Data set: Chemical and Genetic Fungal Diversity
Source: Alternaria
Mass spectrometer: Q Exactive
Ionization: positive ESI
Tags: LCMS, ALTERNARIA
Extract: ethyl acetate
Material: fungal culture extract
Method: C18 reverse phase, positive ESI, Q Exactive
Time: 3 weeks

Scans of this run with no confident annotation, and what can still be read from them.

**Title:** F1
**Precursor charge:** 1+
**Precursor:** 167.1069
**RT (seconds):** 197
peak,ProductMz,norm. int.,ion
1,79.0543,2920,C6H7+ (C4H8O2 lost)
2,81.0699,1509,C6H9+ (C4H6O2 lost)
3,83.0492,1064,C5H7O+ (C5H8O lost)
4,93.0699,3012,C7H9+ (C3H6O2 lost)
5,97.0648,1526,C6H9O+ (C4H6O lost)
6,105.0700,709,C8H9+ (C2H6O2 lost)
7,107.0492,797,C7H7O+ (C3H8O lost)
8,107.0856,1383,C8H11+ (C2H4O2 lost)
9,111.0441,805,C6H7O2+ (C4H8 lost)
10,121.0649,1083,C8H9O+ (C2H6O lost)
11,121.1012,4865,C9H13+ (CH2O2 lost)
12,123.0805,1052,C8H11O+ (C2H4O lost)
13,124.0758,1177,
14,125.0598,3152,C7H9O2+ (C3H6 lost)
15,139.0755,1546,C8H11O2+ (C2H4 lost)
16,149.0598,9999,
17,149.0960,1319,C10H13O+ (H2O lost)
18,167.1065,3361,C10H15O2+ (precursor)
-> The ion is C10H15O2+. Estimated probability 1.00.

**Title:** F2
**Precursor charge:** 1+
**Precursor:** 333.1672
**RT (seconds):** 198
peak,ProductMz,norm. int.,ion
1,121.0649,494,C8H9O+
2,153.0184,787,C7H5O4+
3,163.0727,7211,C8H12NaO2+
4,165.0885,942,C8H14NaO2+
5,167.0341,560,C8H7O4+
6,171.0289,479,C7H7O5+
7,177.0885,574,C9H14NaO2+
8,195.0991,1594,C9H16NaO3+
9,207.0987,358,C10H16NaO3+
10,225.1095,3298,C10H18NaO4+
11,239.1253,912,C11H20NaO4+ (C6H6O lost)
12,297.1132,429,
13,301.1055,373,
14,303.1567,2104,C16H24NaO4+ (CH2O lost)
15,315.1232,705,
16,315.1572,1505,C17H24NaO4+ (H2O lost)
17,333.1677,9999,C17H26NaO5+ (precursor)
-> Best ion formula, uncertain: C17H26NaO5+. Estimated probability 0.82.

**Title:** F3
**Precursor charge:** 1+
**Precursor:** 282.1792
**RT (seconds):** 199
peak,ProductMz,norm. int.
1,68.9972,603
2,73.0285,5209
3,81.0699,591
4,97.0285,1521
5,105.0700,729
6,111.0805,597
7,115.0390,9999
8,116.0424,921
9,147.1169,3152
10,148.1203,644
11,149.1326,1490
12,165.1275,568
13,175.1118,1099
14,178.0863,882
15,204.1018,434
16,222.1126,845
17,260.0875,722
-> Low-mass fragments fit 115.0390 C5H7O3+, 111.0805 C7H11O+, 81.0699 C6H9+, 73.0285 C3H5O2+.

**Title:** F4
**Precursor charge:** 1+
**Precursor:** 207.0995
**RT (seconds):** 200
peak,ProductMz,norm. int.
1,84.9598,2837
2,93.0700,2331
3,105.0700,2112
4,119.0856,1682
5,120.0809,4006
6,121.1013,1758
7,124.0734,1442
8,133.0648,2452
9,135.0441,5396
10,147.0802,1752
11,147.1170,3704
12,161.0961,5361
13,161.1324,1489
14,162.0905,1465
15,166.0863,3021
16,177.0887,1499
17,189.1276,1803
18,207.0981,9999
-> Mass differences fit CH2O to 177.0887. Low-mass fragments fit 147.0802 C10H11O+, 121.1013 C9H13+, 93.0700 C7H9+.

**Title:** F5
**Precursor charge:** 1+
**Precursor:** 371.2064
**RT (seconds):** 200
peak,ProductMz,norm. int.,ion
1,83.0492,465,C5H7O+
2,85.0648,913,C5H9O+
3,101.0598,557,C5H9O2+
4,107.0856,445,C8H11+
5,111.0441,9999,C6H7O2+
6,113.0598,883,C6H9O2+
7,129.0547,3095,C6H9O3+
8,135.1169,1535,C10H15+
9,145.1013,1361,C11H13+
10,147.0653,818,C6H11O4+
11,153.0911,601,C9H13O2+
12,163.1118,5639,C11H15O+
13,181.1224,619,C11H17O2+
14,191.1068,1349,C12H15O2+
15,227.1271,659,C12H19O4+
16,293.1749,2549,C17H25O4+ (C2H6O3 lost)
17,311.1853,8881,C17H27O5+ (C2H4O2 lost)
18,312.1888,1146,
-> Likely formula C19H30O7 ([M+H]+, ion C19H31O7+). Estimated probability 0.88.

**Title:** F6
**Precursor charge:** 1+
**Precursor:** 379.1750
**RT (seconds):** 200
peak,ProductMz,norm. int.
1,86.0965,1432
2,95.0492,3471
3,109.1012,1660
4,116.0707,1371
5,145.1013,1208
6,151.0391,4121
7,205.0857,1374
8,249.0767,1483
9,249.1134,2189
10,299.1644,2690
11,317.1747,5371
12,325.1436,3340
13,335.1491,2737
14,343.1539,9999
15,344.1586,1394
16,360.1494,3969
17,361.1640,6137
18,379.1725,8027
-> Mass differences fit H2O to 361.1640, 2 H2O to 343.1539, 3 H2O to 325.1436. Low-mass fragments fit 145.1013 C11H13+, 116.0707 C5H10NO2+, 109.1012 C8H13+, 95.0492 C6H7O+, 86.0965 C5H12N+.

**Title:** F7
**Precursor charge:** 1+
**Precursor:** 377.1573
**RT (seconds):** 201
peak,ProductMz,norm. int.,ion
1,109.1013,429,C8H13+
2,287.1260,299,C15H20NaO4+ (C3H6O3 lost)
3,331.1525,210,C17H24NaO5+ (CH2O2 lost)
4,359.1468,4782,C18H24NaO6+ (H2O lost)
5,359.1821,229,
6,360.1497,555,
7,377.1570,9999,C18H26NaO7+ (precursor)
-> Likely formula C18H26O7 ([M+Na]+, ion C18H26NaO7+). Estimated probability 0.78.

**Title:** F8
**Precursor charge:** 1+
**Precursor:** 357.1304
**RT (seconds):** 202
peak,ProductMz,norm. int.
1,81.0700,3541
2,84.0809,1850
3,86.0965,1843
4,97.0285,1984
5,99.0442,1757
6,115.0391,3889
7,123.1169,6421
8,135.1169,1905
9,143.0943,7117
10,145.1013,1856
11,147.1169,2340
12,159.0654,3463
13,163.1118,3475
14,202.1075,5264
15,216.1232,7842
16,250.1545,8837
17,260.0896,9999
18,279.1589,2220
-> Low-mass fragments fit 163.1118 C11H15O+, 159.0654 C7H11O4+, 147.1169 C11H15+, 145.1013 C11H13+, 135.1169 C10H15+, 123.1169 C9H15+, 115.0391 C5H7O3+, 99.0442 C5H7O2+, 97.0285 C5H5O2+, 86.0965 C5H12N+, 84.0809 C5H10N+, 81.0700 C6H9+.
